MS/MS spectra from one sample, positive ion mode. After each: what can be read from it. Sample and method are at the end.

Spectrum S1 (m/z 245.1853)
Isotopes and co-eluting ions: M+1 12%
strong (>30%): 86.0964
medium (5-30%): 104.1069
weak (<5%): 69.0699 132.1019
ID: Tentatively H-Leu-Ile-OH, CCC(C)C(NC(=O)C(N)CC(C)C)C(=O)O or a related isomer (C12H24N2O3, [M+H]+). Class: Carboxylic acids and derivatives. Retention time: 13.7 min.
Possible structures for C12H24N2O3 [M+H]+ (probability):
  Isoleucylisoleucine, CCC(C)C(N)C(=O)NC(C(=O)O)C(C)CC 0.06
  Leucylleucine, CC(C)CC(N)C(=O)NC(CC(C)C)C(=O)O 0.05
  H-Leu-Ile-OH, CCC(C)C(NC(=O)C(N)CC(C)C)C(=O)O 0.05
  H-Ile-Leu-OH, CCC(C)C(N)C(=O)NC(CC(C)C)C(=O)O 0.04
  other 0.80
Peak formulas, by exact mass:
  69.0699 C5H9+ loss of C7H16N2O3
  86.0964 C5H12N+ loss of C7H13NO3
  104.1069 C5H14NO+ loss of C7H11NO2

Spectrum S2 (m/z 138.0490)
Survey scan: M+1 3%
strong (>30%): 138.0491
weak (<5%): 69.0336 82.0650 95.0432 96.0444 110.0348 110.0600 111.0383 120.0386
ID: Ion formula probably C5H5N4O+. What was isolated is the M+1 isotope of that ion. Retention time: 13.8 min.

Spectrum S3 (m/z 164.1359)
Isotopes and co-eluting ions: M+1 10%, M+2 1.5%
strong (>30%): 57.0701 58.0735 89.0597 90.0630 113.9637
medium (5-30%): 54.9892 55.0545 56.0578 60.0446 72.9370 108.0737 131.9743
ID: Neutral losses: C4H8 to 108.0737. Retention time: 13.8 min.

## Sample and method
Sample origin: Mus musculus
Instrument: Thermo Exactive Plus Orbitrap
Sample: material: bone marrow-derived macrophages; treatment: cystine starvation; genotype: wild type; method: HILIC, positive mode; time: 9 h; chromatography: HILIC; XBridge BEH Amide (150 x 2.1mm, 2.5um)
Title: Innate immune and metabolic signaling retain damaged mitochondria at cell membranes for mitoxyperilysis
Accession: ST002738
